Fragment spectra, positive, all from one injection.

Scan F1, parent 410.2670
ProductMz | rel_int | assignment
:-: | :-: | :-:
93.068 | 8 | 
98.982 | 8 | 
117.015 | 5 | 
124.998 | 6 | 
144.103 | 5 | C7H14NO2+
155.009 | 10 | 
177.082 | 7 | 
184.045 | 5 | 
189.165 | 5 | 
229.891 | 5 | 
238.253 | 100 | C16H32N+
239.247 | 7 | 
256.264 | 13 | C16H34NO+
273.984 | 5 | 
Best ion formula, uncertain: C19H41NO6P+. (p = 0.76). tR 370 s.

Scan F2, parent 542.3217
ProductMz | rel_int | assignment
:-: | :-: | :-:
91.035 | 4 | 
104.108 | 14 | 
105.114 | 3 | 
124.996 | 11 | 
146.982 | 7 | 
147.116 | 6 | C11H15+
184.046 | 5 | 
184.074 | 100 | 
185.075 | 6 | 
199.070 | 3 | 
313.283 | 4 | 
360.828 | 3 | 
402.821 | 3 | 
482.247 | 5 | 
A weak lead: LPC 20:5, C28H48NO7P, [M+H]+. A better scan would help confirm this. (p = 0.61). tR 371 s.

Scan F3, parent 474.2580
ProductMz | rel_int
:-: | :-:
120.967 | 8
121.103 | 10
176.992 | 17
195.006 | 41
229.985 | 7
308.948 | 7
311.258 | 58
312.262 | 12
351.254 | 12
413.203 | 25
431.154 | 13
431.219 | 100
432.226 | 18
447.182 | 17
Composition C21H42NNaO7P+; not identified further. tR 371 s.

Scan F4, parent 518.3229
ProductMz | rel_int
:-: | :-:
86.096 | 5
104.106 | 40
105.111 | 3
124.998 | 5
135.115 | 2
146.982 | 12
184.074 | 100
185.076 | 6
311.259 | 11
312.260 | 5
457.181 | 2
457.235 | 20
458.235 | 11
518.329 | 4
Composition C26H49NO7P+; not identified further. A better scan would help confirm this. tR 371 s.

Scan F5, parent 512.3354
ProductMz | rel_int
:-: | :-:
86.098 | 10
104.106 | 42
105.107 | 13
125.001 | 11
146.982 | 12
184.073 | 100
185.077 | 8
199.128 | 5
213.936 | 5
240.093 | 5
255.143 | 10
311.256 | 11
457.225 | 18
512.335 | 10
Composition C24H51NO8P+; not identified further. A better scan would help confirm this. tR 371 s.

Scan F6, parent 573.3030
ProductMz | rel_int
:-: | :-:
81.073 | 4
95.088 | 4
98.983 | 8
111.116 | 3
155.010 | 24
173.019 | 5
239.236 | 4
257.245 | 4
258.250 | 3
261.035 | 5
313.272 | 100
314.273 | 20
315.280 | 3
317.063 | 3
Composition C25H50O12P+; not identified further. tR 372 s.

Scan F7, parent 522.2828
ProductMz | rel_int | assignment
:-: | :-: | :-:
86.095 | 6 | C5H12N+
104.105 | 22 | 
109.102 | 6 | C8H13+
124.997 | 6 | 
184.038 | 7 | C11H6NO2+
184.074 | 100 | 
185.050 | 6 | 
253.065 | 7 | 
256.000 | 6 | C9H7NO6P+
263.236 | 9 | C18H31O+
311.254 | 6 | 
337.274 | 18 | C21H37O3+
476.313 | 9 | 
477.314 | 6 | 
Best ion formula, uncertain: C24H45NO9P+. Likely class: Glycerophospholipids. (p = 0.54). tR 373 s.

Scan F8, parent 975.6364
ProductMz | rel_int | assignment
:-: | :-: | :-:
104.107 | 12 | C5H14NO+
184.074 | 82 | 
185.077 | 10 | 
476.327 | 4 | 
482.322 | 58 | 
483.326 | 16 | 
494.260 | 11 | 
494.322 | 100 | 
495.326 | 24 | 
496.338 | 5 | 
497.329 | 5 | 
516.310 | 12 | 
517.312 | 4 | 
975.643 | 16 | C45H98N2NaO14P2+ precursor
Best ion formula, uncertain: C45H98N2NaO14P2+. Another ion of the same compound would help confirm this. (p = 0.62). tR 376 s.

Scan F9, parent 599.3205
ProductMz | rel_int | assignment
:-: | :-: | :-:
83.088 | 6 | 
98.986 | 9 | 
127.032 | 7 | 
155.012 | 16 | 
173.021 | 10 | C3H10O6P+
214.979 | 6 | 
247.247 | 6 | 
265.254 | 8 | 
324.031 | 5 | 
335.073 | 8 | C9H20O11P+
339.290 | 100 | C21H39O3+
340.292 | 23 | 
341.300 | 5 | 
427.304 | 6 | C24H43O6+
Ion C27H52O12P+, likely [M+H]+ of C27H51O12P; structure open. Likely class: Glycerophospholipids. A better scan would help confirm this. (p = 0.74). tR 381 s.

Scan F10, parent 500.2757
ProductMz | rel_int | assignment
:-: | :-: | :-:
95.085 | 14 | C7H11+
98.984 | 30 | 
104.106 | 23 | C5H14NO+
109.101 | 14 | C8H13+
173.020 | 12 | 
184.074 | 14 | 
313.273 | 100 | C19H37O3+
314.276 | 33 | 
326.269 | 17 | C19H36NO3+
330.274 | 15 | 
337.273 | 12 | C21H37O3+
361.277 | 28 | 
445.238 | 13 | 
457.234 | 24 | 
A weak lead: LPE 18:2, C23H44NO7P, [M+Na]+. Another ion of the same compound would help confirm this. (p = 0.70). tR 383 s.

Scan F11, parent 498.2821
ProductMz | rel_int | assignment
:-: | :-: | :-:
88.038 | 7 | C3H6NO2+
95.084 | 7 | 
98.983 | 23 | 
104.106 | 6 | C5H14NO+
109.100 | 7 | C8H13+
155.010 | 28 | C3H8O5P+
173.023 | 21 | 
184.072 | 27 | 
185.076 | 6 | 
239.235 | 6 | 
313.274 | 100 | C19H37O3+
314.277 | 29 | 
326.268 | 13 | C19H36NO3+
457.236 | 6 | 
Probably LPS 16:0, C22H44NO9P, as [M+H]+. (p = 0.73). tR 385 s.

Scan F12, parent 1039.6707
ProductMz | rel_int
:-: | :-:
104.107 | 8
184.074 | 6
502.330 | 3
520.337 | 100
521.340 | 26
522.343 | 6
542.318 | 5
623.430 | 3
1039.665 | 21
Best ion formula, uncertain: C52H101N2O14P2+. Some main peaks are unassigned, so the spectrum may be mixed. tR 387 s.

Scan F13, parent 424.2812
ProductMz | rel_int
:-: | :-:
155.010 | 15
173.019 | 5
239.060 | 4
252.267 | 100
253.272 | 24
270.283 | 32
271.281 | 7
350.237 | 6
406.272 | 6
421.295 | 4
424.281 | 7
Composition C20H43NO6P+; not identified further. A better scan would help confirm this. tR 387 s.

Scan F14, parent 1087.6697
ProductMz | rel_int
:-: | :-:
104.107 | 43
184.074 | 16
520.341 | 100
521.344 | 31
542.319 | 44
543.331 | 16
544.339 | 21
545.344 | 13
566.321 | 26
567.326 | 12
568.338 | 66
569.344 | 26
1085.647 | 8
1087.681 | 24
Composition C56H101N2O14P2+; not identified further. A better scan would help confirm this. Some main peaks are unassigned, so the spectrum may be mixed. tR 387 s.

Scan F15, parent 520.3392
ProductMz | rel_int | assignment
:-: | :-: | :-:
86.097 | 3 | 
98.986 | 2 | 
104.107 | 17 | C5H14NO+
124.998 | 3 | 
146.981 | 11 | 
184.073 | 100 | 
185.078 | 5 | 
313.272 | 8 | 
314.276 | 4 | 
339.288 | 7 | C21H39O3+
459.246 | 3 | 
502.333 | 2 | 
520.337 | 7 | C26H51NO7P+ precursor
A weak lead: LPC 18:2, C26H50NO7P, [M+H]+. (p = 0.54). tR 392 s.

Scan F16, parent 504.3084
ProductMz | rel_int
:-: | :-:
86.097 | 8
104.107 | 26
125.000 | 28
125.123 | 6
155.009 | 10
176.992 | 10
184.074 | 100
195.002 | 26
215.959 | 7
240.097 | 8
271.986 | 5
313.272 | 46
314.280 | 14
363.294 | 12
Best ion formula, uncertain: C25H47NO7P+. tR 393 s.

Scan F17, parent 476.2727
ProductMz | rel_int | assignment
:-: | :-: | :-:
120.968 | 11 | C2H2O4P+
154.939 | 4 | 
195.003 | 35 | C3H9NaO6P+
257.246 | 5 | C16H33O2+
313.229 | 4 | 
313.274 | 55 | C19H37O3+
314.276 | 20 | 
315.289 | 7 | C19H39O3+
353.273 | 6 | 
415.224 | 10 | 
433.233 | 100 | C19H39NaO7P+ loss of C2H5N
434.236 | 21 | 
449.199 | 7 | 
467.217 | 5 | 
A weak lead: LPE 16:0, C21H44NO7P, [M+Na]+. (p = 0.55). tR 394 s.

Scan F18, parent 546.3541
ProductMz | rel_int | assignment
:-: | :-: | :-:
86.094 | 4 | 
87.105 | 3 | 
95.084 | 4 | 
104.108 | 31 | C5H14NO+
124.997 | 3 | 
146.983 | 24 | 
149.135 | 3 | 
184.074 | 100 | 
185.078 | 6 | 
339.287 | 14 | 
340.294 | 3 | 
485.257 | 8 | 
486.263 | 3 | 
544.333 | 5 | 
Ion C28H53NO7P+, likely [M+H]+ of C28H52NO7P; structure open. Likely class: Glycerophospholipids. A better scan would help confirm this. (p = 0.76). tR 405 s.

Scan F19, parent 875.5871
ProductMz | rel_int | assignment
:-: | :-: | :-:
155.011 | 3 | 
198.052 | 3 | 
266.285 | 14 | 
267.287 | 2 | 
284.294 | 12 | C18H38NO+
395.259 | 3 | 
420.283 | 8 | 
421.294 | 4 | 
438.297 | 100 | C21H45NO6P+
439.302 | 22 | 
440.309 | 3 | 
Best ion formula, uncertain: C42H89N2O12P2+. (p = 0.58). tR 406 s.

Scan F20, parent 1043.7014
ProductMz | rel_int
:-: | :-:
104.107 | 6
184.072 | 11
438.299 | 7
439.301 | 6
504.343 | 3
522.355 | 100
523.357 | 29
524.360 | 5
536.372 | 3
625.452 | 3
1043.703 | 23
Composition C52H105N2O14P2+; not identified further. Some main peaks are unassigned, so the spectrum may be mixed. tR 407 s.

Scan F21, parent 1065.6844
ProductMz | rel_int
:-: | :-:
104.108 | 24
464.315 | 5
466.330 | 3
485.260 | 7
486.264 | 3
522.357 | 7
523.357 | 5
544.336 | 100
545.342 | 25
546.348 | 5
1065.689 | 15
Composition C52H104N2NaO14P2+; not identified further. Some main peaks are unassigned, so the spectrum may be mixed. tR 410 s.

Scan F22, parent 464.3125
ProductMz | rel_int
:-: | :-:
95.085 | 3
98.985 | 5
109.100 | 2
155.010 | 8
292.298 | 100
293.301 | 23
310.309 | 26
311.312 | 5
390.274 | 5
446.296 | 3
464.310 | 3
Composition C23H47NO6P+; not identified further. tR 414 s.

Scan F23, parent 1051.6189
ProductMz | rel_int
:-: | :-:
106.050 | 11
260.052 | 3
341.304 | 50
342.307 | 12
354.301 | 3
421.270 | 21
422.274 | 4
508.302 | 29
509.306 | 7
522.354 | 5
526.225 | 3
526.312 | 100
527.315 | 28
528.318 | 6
Composition C48H97N2O18P2+; not identified further. Some main peaks are unassigned, so the spectrum may be mixed. tR 417 s.

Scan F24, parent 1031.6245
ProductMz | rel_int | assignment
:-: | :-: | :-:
184.071 | 6 | 
341.305 | 7 | 
365.302 | 36 | 
366.312 | 7 | 
464.311 | 6 | C21H48NNaO6P+
488.318 | 16 | 
489.321 | 9 | 
506.326 | 100 | C32H44NO4+
507.327 | 33 | 
508.374 | 17 | 
510.355 | 33 | 
511.353 | 7 | 
526.318 | 8 | 
548.295 | 14 | 
Best ion formula, uncertain: C47H98N2NaO16P2+. Another ion of the same compound would help confirm this. (p = 0.70). tR 418 s.

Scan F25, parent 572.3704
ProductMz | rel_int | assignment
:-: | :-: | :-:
104.108 | 45 | C5H14NO+
105.104 | 6 | 
125.001 | 11 | 
131.085 | 6 | C10H11+
146.981 | 16 | 
184.072 | 100 | 
185.077 | 12 | 
199.036 | 7 | C5H12O6P+
234.999 | 6 | 
313.271 | 4 | 
465.226 | 4 | 
483.240 | 8 | 
511.274 | 10 | 
572.378 | 7 | 
Best ion formula, uncertain: C30H55NO7P+. A better scan would help confirm this. (p = 0.71). tR 419 s.
Possible structures for C30H54NO7P [M+H]+ (probability): CCCCCCCCCCCCCCc1ccc(OCC(COP(=O)([O-])OCC[N+](C)(C)C)OC(C)=O)cc1: 0.07; something else: 0.93

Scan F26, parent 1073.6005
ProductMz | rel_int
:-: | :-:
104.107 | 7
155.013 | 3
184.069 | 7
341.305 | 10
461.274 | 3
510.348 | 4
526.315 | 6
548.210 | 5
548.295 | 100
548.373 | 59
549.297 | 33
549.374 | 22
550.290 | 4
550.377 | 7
Best ion formula, uncertain: C48H96N2NaO18P2+. A better scan would help confirm this. Some main peaks are unassigned, so the spectrum may be mixed. tR 420 s.

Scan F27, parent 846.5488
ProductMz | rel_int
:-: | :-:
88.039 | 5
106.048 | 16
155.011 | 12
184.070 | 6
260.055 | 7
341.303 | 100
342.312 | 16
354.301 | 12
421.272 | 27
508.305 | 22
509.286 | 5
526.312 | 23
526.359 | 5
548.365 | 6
Best ion formula, uncertain: C44H81NO12P+. tR 421 s.

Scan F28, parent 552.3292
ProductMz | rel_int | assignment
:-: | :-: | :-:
86.094 | 11 | 
88.039 | 12 | C3H6NO2+
98.984 | 38 | H4O4P+
104.107 | 15 | C5H14NO+
106.051 | 9 | C3H8NO3+
155.009 | 29 | 
173.022 | 20 | 
184.073 | 52 | 
185.079 | 9 | 
275.274 | 9 | C20H35+
293.281 | 15 | 
367.320 | 100 | C23H43O3+
368.326 | 24 | 
380.317 | 20 | 
A weak lead: LPS 20:1, C26H50NO9P, [M+H]+. A better scan would help confirm this. (p = 0.60). tR 428 s.

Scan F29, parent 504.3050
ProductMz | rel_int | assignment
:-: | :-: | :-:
120.966 | 14 | 
145.995 | 6 | 
164.007 | 6 | 
176.987 | 6 | 
195.004 | 34 | 
341.304 | 65 | C21H41O3+
342.309 | 12 | 
381.299 | 6 | 
443.250 | 18 | 
444.254 | 5 | 
461.265 | 100 | C21H43NaO7P+ loss of C2H5N
462.270 | 23 | 
463.272 | 9 | 
504.300 | 5 | C23H48NNaO7P+ precursor
Probably LPE 18:0, C23H48NO7P, as [M+Na]+. A better scan would help confirm this. (p = 0.77). tR 430 s.

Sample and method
Organism or sample type: Mus musculus
Instrument: maXis
Study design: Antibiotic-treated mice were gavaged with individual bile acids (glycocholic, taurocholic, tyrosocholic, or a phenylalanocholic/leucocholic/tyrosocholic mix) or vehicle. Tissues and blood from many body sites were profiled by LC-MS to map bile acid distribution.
Health: healthy
Background: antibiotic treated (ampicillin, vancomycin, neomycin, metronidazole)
Material: colon
Extract: methanol-water (7:3)
Treatment: gavage of Taurocholic acid
Method: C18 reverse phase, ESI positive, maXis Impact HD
Data set: Antibiotic Mice All Tissue
Keywords: Antibiotics, Bile Acids, Mice tissue
Repository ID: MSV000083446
